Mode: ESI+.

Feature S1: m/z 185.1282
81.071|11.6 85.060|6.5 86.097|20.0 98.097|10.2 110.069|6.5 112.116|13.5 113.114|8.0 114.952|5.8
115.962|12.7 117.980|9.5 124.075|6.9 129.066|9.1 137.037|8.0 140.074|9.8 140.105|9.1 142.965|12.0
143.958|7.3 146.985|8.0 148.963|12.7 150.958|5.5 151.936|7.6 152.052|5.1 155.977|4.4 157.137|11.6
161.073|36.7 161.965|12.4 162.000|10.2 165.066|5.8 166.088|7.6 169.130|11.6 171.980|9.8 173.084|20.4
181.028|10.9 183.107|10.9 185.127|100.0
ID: Tentative composition C9H17N2O2+. A better scan would help confirm this. Elutes at 5.3 min.

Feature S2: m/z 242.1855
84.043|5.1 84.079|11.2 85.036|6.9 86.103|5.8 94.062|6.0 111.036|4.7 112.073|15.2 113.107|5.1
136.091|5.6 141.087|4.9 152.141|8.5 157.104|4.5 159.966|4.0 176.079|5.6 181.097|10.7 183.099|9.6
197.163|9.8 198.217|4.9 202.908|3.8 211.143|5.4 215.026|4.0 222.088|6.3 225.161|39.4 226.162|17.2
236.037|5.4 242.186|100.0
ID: Tentative composition C12H24N3O2+. A better scan would help confirm this. Elutes at 5.3 min.

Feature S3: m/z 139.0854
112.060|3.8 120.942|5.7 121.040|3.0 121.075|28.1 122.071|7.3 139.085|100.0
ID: C7H11N2O+; most likely C7H10N2O as [M+H]+. No structure assigned. A better scan would help confirm this. Elutes at 5.5 min.
Assigned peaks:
  121.075 C7H9N2+ (H2O lost)
  139.085 C7H11N2O+ precursor

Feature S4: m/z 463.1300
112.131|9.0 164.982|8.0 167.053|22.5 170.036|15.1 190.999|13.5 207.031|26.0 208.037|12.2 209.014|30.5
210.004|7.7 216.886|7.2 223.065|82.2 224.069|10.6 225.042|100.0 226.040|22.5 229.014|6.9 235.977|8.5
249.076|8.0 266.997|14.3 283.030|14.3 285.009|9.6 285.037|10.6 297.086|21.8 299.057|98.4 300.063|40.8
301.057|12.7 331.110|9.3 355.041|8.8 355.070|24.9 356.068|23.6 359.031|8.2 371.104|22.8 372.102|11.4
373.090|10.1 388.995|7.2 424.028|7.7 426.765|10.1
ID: Tentative composition C23H22F3N2O3S+. Elutes at 5.9 min.
Assigned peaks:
  167.053 C6H12FO2S+
  190.999 C4H6F3O3S+
  356.068 C20H13F3NS+
  373.090 C23H12F3N2+ (H10O3S lost)

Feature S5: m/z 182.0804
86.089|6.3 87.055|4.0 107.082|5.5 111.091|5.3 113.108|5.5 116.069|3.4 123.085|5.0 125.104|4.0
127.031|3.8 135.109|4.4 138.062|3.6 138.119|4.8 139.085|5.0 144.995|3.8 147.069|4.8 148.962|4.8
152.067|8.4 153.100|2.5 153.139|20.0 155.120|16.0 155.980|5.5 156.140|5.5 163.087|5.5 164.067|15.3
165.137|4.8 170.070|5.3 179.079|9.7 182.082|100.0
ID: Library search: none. Formula: undetermined. Losses from the precursor: H2O to 164.067. Small ions: 116.069 C5H10NO2+, 87.055 C3H7N2O+. Elutes at 6.0 min.

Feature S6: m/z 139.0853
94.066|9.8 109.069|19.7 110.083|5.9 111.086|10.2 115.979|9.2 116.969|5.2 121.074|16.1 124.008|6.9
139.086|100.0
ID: Composition C7H11N2O+; not identified further. A better scan would help confirm this. Elutes at 6.0 min.

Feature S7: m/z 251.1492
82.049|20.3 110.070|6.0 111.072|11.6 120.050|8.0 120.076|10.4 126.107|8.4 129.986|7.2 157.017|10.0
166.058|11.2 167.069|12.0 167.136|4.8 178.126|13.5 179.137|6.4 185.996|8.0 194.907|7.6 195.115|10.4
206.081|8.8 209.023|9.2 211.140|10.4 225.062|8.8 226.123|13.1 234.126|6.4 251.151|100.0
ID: Tentative composition C12H19N4O2+. A better scan would help confirm this. Elutes at 6.3 min.

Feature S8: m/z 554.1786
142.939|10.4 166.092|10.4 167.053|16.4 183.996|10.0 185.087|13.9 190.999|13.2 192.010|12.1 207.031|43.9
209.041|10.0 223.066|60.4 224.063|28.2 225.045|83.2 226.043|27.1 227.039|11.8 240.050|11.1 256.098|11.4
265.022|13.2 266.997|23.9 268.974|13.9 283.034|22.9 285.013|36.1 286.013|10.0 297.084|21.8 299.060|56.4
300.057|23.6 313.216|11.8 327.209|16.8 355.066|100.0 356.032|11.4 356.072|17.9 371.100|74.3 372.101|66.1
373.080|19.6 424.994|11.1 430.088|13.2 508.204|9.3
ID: Reads as siloxane background ion. Elutes at 6.7 min.

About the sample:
Sample origin: Escherichia coli
Instrument: maXis 4G
Sample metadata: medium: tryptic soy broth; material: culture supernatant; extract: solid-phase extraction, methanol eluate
Study: AMG Bloom Attack
MassIVE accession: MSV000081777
